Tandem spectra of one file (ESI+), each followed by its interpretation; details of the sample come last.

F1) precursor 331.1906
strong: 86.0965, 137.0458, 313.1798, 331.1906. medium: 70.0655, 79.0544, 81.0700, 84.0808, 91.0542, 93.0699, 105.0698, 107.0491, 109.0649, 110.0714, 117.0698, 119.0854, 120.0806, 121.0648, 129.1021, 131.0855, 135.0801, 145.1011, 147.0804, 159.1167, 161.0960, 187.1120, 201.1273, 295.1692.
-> Losses from the precursor: H2O to 313.1798, 2 H2O to 295.1692. By mass alone: 159.1167 C12H15+, 135.0801 C9H11O+, 129.1021 C6H13N2O+, 121.0648 C8H9O+, 120.0806 C8H10N+, 119.0854 C9H11+, 117.0698 C9H9+, 110.0714 C5H8N3+, 109.0649 C7H9O+, 107.0491 C7H7O+, 105.0698 C8H9+, 93.0699 C7H9+, 91.0542 C7H7+, 86.0965 C5H12N+, 84.0808 C5H10N+, 81.0700 C6H9+, 79.0544 C6H7+, 70.0655 C4H8N+. Elutes at 3.6 min.

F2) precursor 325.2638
strong: 325.2638 [C22H33N2+ precursor]. medium: 120.0808 [C8H10N+], 254.1904 [C18H24N+ (loss of C4H9N)]. weak: 69.0701, 70.0654 [C4H8N+], 72.0811 [C4H10N+], 74.0603, 81.0700, 84.0446, 84.0809 [C5H10N+], 86.0965 [C5H12N+], 105.0697, 110.0714, 121.0648, 129.1022, 133.0647, 134.0684, 156.0766, 161.0597, 178.1221, 179.0700, 179.1261, 180.0735, 184.1122 [C13H14N+], 198.1284 [C14H16N+], 225.1315, 239.1669 [C17H21N+•], 293.1169.
-> Ion C22H33N2+, likely [M+H]+ of C22H32N2; structure open. Elutes at 3.6 min.
Ranked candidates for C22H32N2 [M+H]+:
CN(C)CCCn1c2c(c3ccccc31)CCC1(CCCCC1)C2 (14%)
CN(C)CCCn1c2c(c3ccccc31)CC1(CCCCC1)CC2 (11%)
none of these (75%)

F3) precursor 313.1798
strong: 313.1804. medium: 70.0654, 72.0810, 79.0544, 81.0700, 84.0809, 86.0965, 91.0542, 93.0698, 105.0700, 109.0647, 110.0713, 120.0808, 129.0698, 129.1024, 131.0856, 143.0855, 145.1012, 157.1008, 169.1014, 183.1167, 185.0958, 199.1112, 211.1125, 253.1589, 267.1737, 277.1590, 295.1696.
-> Losses from the precursor: H2O to 295.1696, 2 H2O to 277.1590, CH2O2 to 267.1737, C2H4O2 to 253.1589. By mass alone: 169.1014 C13H13+, 157.1008 C12H13+, 143.0855 C11H11+, 129.1024 C6H13N2O+, 129.0698 C10H9+, 120.0808 C8H10N+, 110.0713 C5H8N3+, 109.0647 C7H9O+, 105.0700 C8H9+, 93.0698 C7H9+, 91.0542 C7H7+, 86.0965 C5H12N+, 84.0809 C5H10N+, 81.0700 C6H9+, 79.0544 C6H7+, 72.0810 C4H10N+, 70.0654 C4H8N+. Elutes at 3.6 min.

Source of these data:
Source given for the study: environmental samples
MS platform: Q Exactive
Preparation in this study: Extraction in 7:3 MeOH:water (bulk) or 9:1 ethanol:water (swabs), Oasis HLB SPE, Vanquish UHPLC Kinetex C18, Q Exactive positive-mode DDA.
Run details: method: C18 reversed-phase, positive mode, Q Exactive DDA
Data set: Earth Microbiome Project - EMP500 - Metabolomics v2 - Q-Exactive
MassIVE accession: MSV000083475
